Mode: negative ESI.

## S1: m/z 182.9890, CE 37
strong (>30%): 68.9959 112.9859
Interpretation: Tentative composition C3HF6O2-. Confidence 0.78. Eluted at 10.6 min.

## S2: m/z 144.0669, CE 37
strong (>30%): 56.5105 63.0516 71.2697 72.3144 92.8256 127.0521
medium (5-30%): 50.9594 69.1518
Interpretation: Ion formula C6H10NO3-; adduct and structure open. Some main peaks are unassigned, so the spectrum may be mixed. Eluted at 10.7 min.

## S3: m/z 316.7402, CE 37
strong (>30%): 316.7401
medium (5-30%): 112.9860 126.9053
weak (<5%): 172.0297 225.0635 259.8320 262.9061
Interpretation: Reads as inorganic or metal-containing ion. Confidence 0.65. Eluted at 10.7 min.

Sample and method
Source: Mus musculus
Acquired on: Thermo Q Exactive Plus Orbitrap
This injection: treatment: 5 mM glutamine resupply after glutamine-free medium; genotype: wild type; material: primary hepatocytes; time: 60 min after glutamine; chromatography: Other; HILICpak VT50 2D column (150 mm x 2.0 mm, 5 µm particle size, Shodex, Japan)
Title: GLS2KO vs WT mouse hepatocytes
Repository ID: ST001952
